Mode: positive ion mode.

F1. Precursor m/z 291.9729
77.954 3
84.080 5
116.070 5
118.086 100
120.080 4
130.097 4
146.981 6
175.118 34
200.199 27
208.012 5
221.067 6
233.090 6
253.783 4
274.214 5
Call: No confident match or formula. Retention time: 0.7 min. Collision energy 27.

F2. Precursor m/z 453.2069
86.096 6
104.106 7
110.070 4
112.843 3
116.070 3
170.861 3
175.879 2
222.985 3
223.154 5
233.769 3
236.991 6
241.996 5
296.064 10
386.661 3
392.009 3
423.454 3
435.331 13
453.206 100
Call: Fragments with one fitting formula: 116.070 C5H10NO2+, 104.106 C5H14NO+, 86.096 C5H12N+. Possible markers: 104.106 (choline), 86.096 (leucine or isoleucine immonium). Retention time: 0.7 min. Collision energy 27.

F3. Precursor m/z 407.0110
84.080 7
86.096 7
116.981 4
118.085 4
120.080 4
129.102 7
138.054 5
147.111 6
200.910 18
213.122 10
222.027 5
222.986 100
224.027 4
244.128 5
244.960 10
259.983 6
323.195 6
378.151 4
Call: Neutral losses: C6H10O5 to 244.960. Fragments with one fitting formula: 86.096 C5H12N+, 84.080 C5H10N+. Retention time: 0.7 min. Collision energy 27.

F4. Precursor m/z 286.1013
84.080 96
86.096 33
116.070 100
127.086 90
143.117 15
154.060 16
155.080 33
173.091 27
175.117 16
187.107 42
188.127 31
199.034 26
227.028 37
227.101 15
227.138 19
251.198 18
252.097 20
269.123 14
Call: Neutral losses: C3H9N to 227.028, C5H8O4 to 154.060. Fragments with one fitting formula: 116.070 C5H10NO2+, 86.096 C5H12N+, 84.080 C5H10N+. Possible markers: 86.096 (leucine or isoleucine immonium), 84.080 (lysine or pipecolate immonium). Retention time: 0.7 min. Collision energy 27.

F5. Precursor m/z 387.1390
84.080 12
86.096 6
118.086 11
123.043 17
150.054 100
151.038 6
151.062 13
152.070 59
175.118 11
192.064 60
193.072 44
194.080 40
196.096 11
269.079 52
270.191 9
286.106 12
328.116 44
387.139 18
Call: Fragments with one fitting formula: 118.086 C5H12NO2+, 86.096 C5H12N+, 84.080 C5H10N+. Retention time: 0.7 min. Collision energy 27.

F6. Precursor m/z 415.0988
86.096 100 C5H12N+
104.106 45 C5H14NO+
116.070 65 C5H10NO2+
118.085 33 C5H12NO2+
129.065 59 C5H9N2O2+
130.049 35 C5H8NO3+
147.076 41 C5H11N2O3+
168.818 28
169.834 31
201.122 40 C9H17N2O3+
202.798 27
229.153 33
250.788 27
266.991 30
298.063 32
330.126 32
386.272 26
415.099 70 C17H20KN4O6+ (precursor)
Call: Tentatively Riboflavin, Cc1cc2nc3c(=O)[nH]c(=O)nc-3n(CC(O)C(O)C(O)CO)c2cc1C (C17H20N4O6, [M+K]+). This ion alone may not settle the call. (p = 0.55). Retention time: 0.7 min. Collision energy 27.

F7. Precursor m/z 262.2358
88.075 16 C4H10NO+
102.091 12 C5H12NO+
200.200 100 C12H26NO+
244.225 9 C14H30NO2+
262.236 86 C14H32NO3+ (precursor)
Call: Tentatively 2-[2-(2-hydroxyethoxy)ethyl-octylamino]ethanol, CCCCCCCCN(CCO)CCOCCO (C14H31NO3, [M+H]+). Class: Organonitrogen compounds. (p = 0.70). Retention time: 0.7 min. Collision energy 27.
Possible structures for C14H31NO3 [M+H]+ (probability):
  2-[2-(2-hydroxyethoxy)ethyl-octylamino]ethanol, CCCCCCCCN(CCO)CCOCCO 70%
  something else 30%

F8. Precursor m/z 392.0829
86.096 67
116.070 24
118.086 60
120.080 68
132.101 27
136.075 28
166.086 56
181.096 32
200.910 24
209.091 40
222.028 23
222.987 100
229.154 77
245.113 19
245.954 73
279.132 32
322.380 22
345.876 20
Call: Fragments with one fitting formula: 118.086 C5H12NO2+, 116.070 C5H10NO2+, 86.096 C5H12N+. Possible markers: 86.096 (leucine or isoleucine immonium). Retention time: 0.7 min. Collision energy 27.

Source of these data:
Sample origin: Helicoverpa armigera
Mass spectrometer: Thermo Fusion Tribrid Orbitrap
Sample: treatment: artificial diet (control); medium: artificial diet; time: mid response (12-24 h); method: positive mode; material: whole larvae; chromatography: Reversed phase; ACQUITY UPLC HSS T3 (100 x 2.1mm,1.8um)
Project: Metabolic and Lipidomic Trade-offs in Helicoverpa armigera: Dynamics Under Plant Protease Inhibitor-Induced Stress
